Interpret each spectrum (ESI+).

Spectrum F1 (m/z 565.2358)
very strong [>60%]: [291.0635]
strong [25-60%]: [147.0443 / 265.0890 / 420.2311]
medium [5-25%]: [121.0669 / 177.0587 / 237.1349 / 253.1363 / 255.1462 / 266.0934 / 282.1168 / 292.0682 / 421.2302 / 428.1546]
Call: The ion is C34H33N2O6+. This scan alone may not settle the call. Observed at 3.6 min.

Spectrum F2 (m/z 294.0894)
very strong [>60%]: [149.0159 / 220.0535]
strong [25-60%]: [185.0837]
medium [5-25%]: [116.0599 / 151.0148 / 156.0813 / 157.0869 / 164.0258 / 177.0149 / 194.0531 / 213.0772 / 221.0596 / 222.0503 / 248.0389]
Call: Fragments with one fitting formula: 156.0813 C11H10N+. Formula: undetermined. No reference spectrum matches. Observed at 3.6 min.

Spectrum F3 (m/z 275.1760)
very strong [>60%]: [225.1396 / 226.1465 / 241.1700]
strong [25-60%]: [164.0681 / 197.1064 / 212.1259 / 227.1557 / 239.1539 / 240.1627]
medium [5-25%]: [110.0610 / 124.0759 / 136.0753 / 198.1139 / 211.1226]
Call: Likely calcium adduct ion: CaC13H28N2Na+. Observed at 3.7 min.

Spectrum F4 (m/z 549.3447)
very strong [>60%]: [300.1830 [C18H24N2O2+•]]
strong [25-60%]: [299.1756 [C18H23N2O2+]]
medium [5-25%]: [301.1867 / 424.2593 [C25H34N3O3+ (loss of C7H11NO)] / 425.2666 [C25H35N3O3+•] / 426.2709 / 549.3432 [C32H45N4O4+ (precursor)]]
Call: C32H45N4O4+; most likely C32H44N4O4 as [M+H]+. No structure assigned. This scan alone may not settle the call. Observed at 3.7 min.

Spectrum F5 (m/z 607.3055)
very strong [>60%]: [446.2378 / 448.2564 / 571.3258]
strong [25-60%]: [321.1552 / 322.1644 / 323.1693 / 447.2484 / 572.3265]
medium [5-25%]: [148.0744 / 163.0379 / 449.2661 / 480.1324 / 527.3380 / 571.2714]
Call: Neutral losses: HCl to 571.3258, HPO3 to 527.3380. Formula: undetermined. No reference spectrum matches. Observed at 3.7 min.

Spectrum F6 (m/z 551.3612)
very strong [>60%]: [301.1908 [C18H25N2O2+] / 426.2746 [C25H36N3O3+ (loss of C7H11NO)]]
strong [25-60%]: [427.2779 / 551.3575 [C32H47N4O4+ (precursor)]]
medium [5-25%]: [300.1830 / 302.1945]
weak [<5%]: [126.0918 / 166.0868 / 428.2802]
Call: Best ion formula, uncertain: C32H47N4O4+. Observed at 3.8 min.

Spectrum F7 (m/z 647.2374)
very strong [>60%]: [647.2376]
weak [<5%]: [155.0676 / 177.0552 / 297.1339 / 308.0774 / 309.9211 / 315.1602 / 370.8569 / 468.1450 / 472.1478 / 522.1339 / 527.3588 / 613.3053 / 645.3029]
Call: Best ion formula, uncertain: C36H36N2NaO8+. This ion alone may not settle the call. Observed at 3.8 min.

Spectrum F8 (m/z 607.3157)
very strong [>60%]: [315.0517]
strong [25-60%]: [464.2222 [C31H30NO3+ (loss of C2H13N3O4)]]
medium [5-25%]: [168.1038 / 180.1044 / 299.1451 / 301.1562 [C20H19N3+•] / 316.0593 / 421.2343 [C22H33N2O6+ (loss of C11H10N2O)] / 448.2533 / 465.2231 / 466.2225 [C27H32NO6+ (loss of C6H11N3O)] / 480.1312 / 573.3364 / 589.3016 [C33H41N4O6+ (loss of H2O)]]
Call: C33H43N4O7+; most likely C33H42N4O7 as [M+H]+. No structure assigned. This scan alone may not settle the call. Observed at 3.8 min.

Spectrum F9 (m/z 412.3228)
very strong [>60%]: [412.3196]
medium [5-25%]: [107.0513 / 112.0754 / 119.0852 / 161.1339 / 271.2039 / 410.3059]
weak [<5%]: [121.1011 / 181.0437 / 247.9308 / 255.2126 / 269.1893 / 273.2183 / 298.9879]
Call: Best ion formula, uncertain: C27H42NO2+. Observed at 3.9 min.

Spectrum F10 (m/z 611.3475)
very strong [>60%]: [168.1026 [C9H14NO2+] / 293.1871 [C16H25N2O3+]]
strong [25-60%]: [150.0914 [C9H12NO+] / 275.1764 [C16H23N2O2+]]
medium [5-25%]: [108.0830 / 147.0449 [C9H7O2+] / 149.0583 / 150.0668 [C7H8N3O+] / 151.0923 / 169.1042 / 193.1238 / 276.1797 / 294.1898 / 314.1374]
Call: C33H47N4O7+; most likely C33H46N4O7 as [M+H]+. No structure assigned. This scan alone may not settle the call. Observed at 4.0 min.

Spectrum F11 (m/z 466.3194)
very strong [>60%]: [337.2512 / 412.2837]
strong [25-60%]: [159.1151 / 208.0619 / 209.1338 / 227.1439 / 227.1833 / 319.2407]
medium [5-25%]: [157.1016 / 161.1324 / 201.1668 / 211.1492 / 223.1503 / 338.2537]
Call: glycocholic acid, CC(CCC(=O)NCC(=O)O)C1CCC2C3C(O)CC4CC(O)CCC4(C)C3CC(O)C12C or a close isomer (C26H43NO6, [M+H]+). Observed at 4.0 min.

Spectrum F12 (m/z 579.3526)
very strong [>60%]: [422.2455]
strong [25-60%]: [255.1485 [C16H19N2O+] / 329.1838 / 423.2493 / 455.2793 [C28H39O5+ (loss of C5H8N4)] / 547.3275 [C32H43N4O4+ (loss of CH4O)]]
medium [5-25%]: [180.1030 / 256.1575 [C16H20N2O+•] / 315.1743 [C23H23O+] / 330.1882 / 424.2498 / 454.2703 [C26H36N3O4+ (loss of C7H11NO)] / 456.2819 / 548.3382 [C32H44N4O4+•]]
Call: C33H47N4O5+; most likely C33H46N4O5 as [M+H]+. No structure assigned. Observed at 4.0 min.

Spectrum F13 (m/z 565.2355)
very strong [>60%]: [265.0865 [C17H13O3+]]
strong [25-60%]: [247.0765 [C17H11O2+] / 291.0657 [C18H11O4+]]
medium [5-25%]: [121.0647 [C8H9O+] / 171.0434 [C11H7O2+] / 219.0794 / 237.0914 [C16H13O2+] / 248.0804 / 263.0708 [C17H11O3+] / 266.0898 / 292.0669 / 402.1711 [C25H24NO4+ (loss of C9H9NO2)]]
weak [<5%]: [164.0716 [C9H10NO2+] / 223.0755 [C15H11O2+]]
Call: Tentatively O=C(C=Cc1ccc2c(c1)C(C(=O)NCCc1ccc(O)cc1)C(c1ccc(O)cc1)O2)NCCc1ccc(O)cc1 or a related isomer (C34H32N2O6, [M+H]+). Observed at 4.0 min.
Possible structures for C34H32N2O6 [M+H]+ (probability): O=C(C=Cc1ccc2c(c1)C(C(=O)NCCc1ccc(O)cc1)C(c1ccc(O)cc1)O2)NCCc1ccc(O)cc1: 0.45; other: 0.55

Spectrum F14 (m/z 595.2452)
very strong [>60%]: [295.0978 [C18H15O4+]]
strong [25-60%]: [180.1023 [C10H14NO2+] / 296.0985 / 321.0731 [C14H13N2O7+]]
medium [5-25%]: [121.0671 / 147.0442 [C9H7O2+] / 164.0701 [C9H10NO2+] / 253.0932 / 263.0732 / 267.0993 / 277.0863 [C18H13O3+] / 293.0784 / 297.1078 [C13H17N2O6+] / 432.1840]
Call: Best ion formula, uncertain: C35H35N2O7+. Observed at 4.0 min.
Possible structures for C35H34N2O7 [M+H]+ (probability): COc1cc(C2Oc3ccc(C=CC(=O)NCCc4ccc(O)cc4)cc3C2C(=O)NCCc2ccc(O)cc2)ccc1O: 0.24; other: 0.76

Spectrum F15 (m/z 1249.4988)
very strong [>60%]: [325.1074 / 462.1927 / 625.2584]
strong [25-60%]: [351.0877]
medium [5-25%]: [155.0668 [C3H11N2O5+] / 299.1293 [C19H15N4+] / 326.1093 / 327.1092 / 352.0906 / 463.1917 / 488.1775 / 625.1830 / 626.2534 / 627.2509]
Call: [2M+H]+ of C36H36N2O8; probably Grossamide or its isomer, COc1cc(C2Oc3c(OC)cc(C=CC(=O)NCCc4ccc(O)cc4)cc3C2C(=O)NCCc2ccc(O)cc2)ccc1O or a near isomer. This ion alone may not settle the call. Observed at 4.1 min.

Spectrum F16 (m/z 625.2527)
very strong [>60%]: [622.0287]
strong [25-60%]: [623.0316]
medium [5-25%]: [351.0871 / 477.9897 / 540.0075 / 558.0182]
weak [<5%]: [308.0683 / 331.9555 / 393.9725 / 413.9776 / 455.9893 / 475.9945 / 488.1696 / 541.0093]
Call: Best ion formula, uncertain: C36H37N2O8+. Much of the strong signal is not assigned to this ion. Observed at 4.1 min.

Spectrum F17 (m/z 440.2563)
very strong [>60%]: [315.1698 [C18H23N2O3+ (loss of C7H11NO)]]
strong [25-60%]: [287.1760 [C17H23N2O2+ (loss of C8H11NO2)]]
medium [5-25%]: [123.0788 [C6H9N3+•] / 126.0904 [C7H12NO+] / 145.1046 / 180.1082 / 187.1213 / 227.1517 / 269.1648 [C17H21N2O+ (loss of C8H13NO3)] / 297.1610 [C18H21N2O2+ (loss of C7H13NO2)] / 316.1798 / 317.1779 / 341.2367 / 438.2952]
Call: Best ion formula, uncertain: C25H34N3O4+. Observed at 4.3 min.

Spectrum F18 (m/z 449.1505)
very strong [>60%]: [286.0252 [C12H11ClO6+•]]
medium [5-25%]: [183.1169 [C14H15+] / 187.0782 / 197.1361 / 237.1490 [C14H21O3+] / 258.0230 / 287.0258 / 287.0501 / 288.0213 / 318.0235 / 318.0526 [C16H13ClNO4+ (loss of C6H13NO2)] / 320.0609 / 359.1165 [C19H20ClN2O3+ (loss of C3H6O3)] / 364.0916]
Call: C22H26ClN2O6+; most likely C22H25ClN2O6 as [M+H]+. No structure assigned. This scan alone may not settle the call. Observed at 4.3 min.
Possible structures for C22H25ClN2O6 [M+H]+ (probability): COC(=O)c1c(C)nc(CO)c(C(=O)NC(CC(C)C)C(=O)O)c1-c1ccccc1Cl (in silico): 0.08; CCOC(=O)c1c(COCCNC(C)=O)nc(C)c(C(=O)OC)c1-c1ccccc1Cl (in silico): 0.05; other: 0.87

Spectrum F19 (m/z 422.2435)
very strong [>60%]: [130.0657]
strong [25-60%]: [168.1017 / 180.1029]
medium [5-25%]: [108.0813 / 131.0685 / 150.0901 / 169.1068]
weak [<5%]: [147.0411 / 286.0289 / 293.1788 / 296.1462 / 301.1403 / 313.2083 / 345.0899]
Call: Fragments with one fitting formula: 130.0657 C9H8N+, 108.0813 C7H10N+. Commonly read as 130.0657 (indole methylene), though other structures fit. Formula: undetermined. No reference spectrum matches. Observed at 4.5 min.

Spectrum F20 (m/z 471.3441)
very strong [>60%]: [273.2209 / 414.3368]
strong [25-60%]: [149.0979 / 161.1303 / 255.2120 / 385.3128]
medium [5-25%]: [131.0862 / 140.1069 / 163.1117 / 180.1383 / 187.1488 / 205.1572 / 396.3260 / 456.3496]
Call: Fragments with one fitting formula: 163.1117 C11H15O+, 140.1069 C8H14NO+, 131.0862 C10H11+. Formula: undetermined. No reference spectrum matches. Observed at 4.5 min.

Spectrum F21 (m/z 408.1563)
very strong [>60%]: [263.0822 [C16H11N2O2+ (loss of C6H11NO3)]]
medium [5-25%]: [206.0827 / 264.0839 / 281.0928 [C16H13N2O3+ (loss of C6H9NO2)] / 309.0869 [C17H13N2O4+ (loss of C5H9NO)] / 408.1564 [C22H22N3O5+ (precursor)]]
weak [<5%]: [207.0904 / 235.0927 / 282.0955 / 291.0715 / 310.0911 / 339.2210]
Call: C22H22N3O5+; most likely C22H21N3O5 as [M+H]+. No structure assigned. This scan alone may not settle the call. Observed at 4.5 min.
Possible structures for C22H21N3O5 [M+H]+ (probability): CC(C)C(NC(=O)c1cc2c([nH]c3ccccc32)c(-c2ccc(CO)o2)n1)C(=O)O (in silico): 0.15; other: 0.85

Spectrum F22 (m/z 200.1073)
very strong [>60%]: [109.0531 [C6H7NO+•]]
strong [25-60%]: [108.0458]
medium [5-25%]: [91.0482 / 104.0530 / 106.0642 [C7H8N+ (loss of C6H6O)] / 110.0539 / 113.9659 / 117.9356 / 146.9625 / 185.0835 [C12H11NO+•] / 198.0957 / 200.1080 [C13H14NO+ (precursor)]]
weak [<5%]: [138.9588 / 143.0683]
Call: C13H14NO+; most likely C13H13NO as [M+H]+. No structure assigned. Likely class: Benzene and substituted derivatives. This scan alone may not settle the call. Observed at 4.5 min.

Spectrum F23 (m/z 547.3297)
very strong [>60%]: [422.2435 [C25H32N3O3+ (loss of C7H11NO)]]
strong [25-60%]: [255.1495 [C16H19N2O+] / 423.2465]
medium [5-25%]: [256.1519 / 547.3259 [C32H43N4O4+ (precursor)]]
weak [<5%]: [257.1631 / 271.1438 / 362.2211 / 424.2491]
Call: C32H43N4O4+; most likely C32H42N4O4 as [M+H]+. No structure assigned. Observed at 4.6 min.

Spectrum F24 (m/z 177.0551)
very strong [>60%]: [149.0240 [C8H5O3+ (loss of C2H4)]]
strong [25-60%]: [121.0287 [C7H5O2+ (loss of C3H4O)]]
medium [5-25%]: [93.0334 [C6H5O+ (loss of C4H4O2)] / 109.0270 / 121.0680 / 122.0322 / 150.0246 / 171.1344]
Call: Tentatively Monoethyl phthalate, CCOC(=O)c1ccccc1C(=O)O (C10H10O4, [M+H-H2O]+). Observed at 4.7 min.
Possible structures for C10H10O4 [M+H-H2O]+ (probability): Monoethyl phthalate, CCOC(=O)c1ccccc1C(=O)O: 0.59; other: 0.41

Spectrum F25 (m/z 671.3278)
very strong [>60%]: [671.3239 [C31H52NaO14+ (precursor)]]
medium [5-25%]: [509.2699 [C25H42NaO9+ (loss of C6H10O5)]]
weak [<5%]: [182.0938 / 209.0379 / 215.1440 [C15H19O+] / 238.0267 / 255.1544 / 344.1557 [C27H20+•] / 345.1458 / 365.1061 [C12H22NaO11+] / 509.2022 / 510.2743 / 511.2801 / 602.0261]
Call: Best ion formula, uncertain: C31H52NaO14+. Observed at 4.8 min.

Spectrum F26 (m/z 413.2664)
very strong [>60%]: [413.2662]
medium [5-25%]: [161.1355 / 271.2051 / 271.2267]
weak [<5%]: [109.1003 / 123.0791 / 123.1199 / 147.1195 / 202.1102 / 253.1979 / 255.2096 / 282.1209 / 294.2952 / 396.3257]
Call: Best ion formula, uncertain: C24H38NaO4+. This scan alone may not settle the call. Observed at 5.0 min.

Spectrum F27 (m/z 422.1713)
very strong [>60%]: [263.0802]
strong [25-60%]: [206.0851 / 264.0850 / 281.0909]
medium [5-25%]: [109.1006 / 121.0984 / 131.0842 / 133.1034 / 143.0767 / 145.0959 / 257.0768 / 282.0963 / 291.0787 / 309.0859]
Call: Best ion formula, uncertain: C23H24N3O5+. This scan alone may not settle the call. Observed at 5.0 min.

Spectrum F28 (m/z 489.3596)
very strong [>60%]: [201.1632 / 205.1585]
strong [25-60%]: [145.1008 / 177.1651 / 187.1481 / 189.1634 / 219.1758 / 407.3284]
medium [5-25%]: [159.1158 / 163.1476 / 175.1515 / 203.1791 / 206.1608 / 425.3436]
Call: Neutral losses: CH2O2 + H2O to 425.3436. Fragments with one fitting formula: 163.1476 C12H19+, 145.1008 C11H13+. Formula: undetermined. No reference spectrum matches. Observed at 5.1 min.

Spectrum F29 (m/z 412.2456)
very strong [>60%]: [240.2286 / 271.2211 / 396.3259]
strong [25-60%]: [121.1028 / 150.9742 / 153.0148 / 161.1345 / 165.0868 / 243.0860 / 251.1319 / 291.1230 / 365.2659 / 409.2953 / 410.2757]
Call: Best ion formula, uncertain: C18H39NO7P+. This scan alone may not settle the call. Observed at 5.1 min.

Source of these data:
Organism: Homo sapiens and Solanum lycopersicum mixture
Acquired on: maXis
Preparation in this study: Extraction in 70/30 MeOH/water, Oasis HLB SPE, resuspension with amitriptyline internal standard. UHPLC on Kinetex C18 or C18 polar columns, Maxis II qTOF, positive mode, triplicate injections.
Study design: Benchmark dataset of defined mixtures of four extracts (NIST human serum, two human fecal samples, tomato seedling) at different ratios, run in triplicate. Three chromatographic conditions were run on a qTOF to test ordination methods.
Sample: material: mixture of human serum (NIST SRM 1950), human fecal extracts and tomato seedling extract; extract: 70/30 methanol/water, SPE Oasis HLB; serum percent: 0
Study: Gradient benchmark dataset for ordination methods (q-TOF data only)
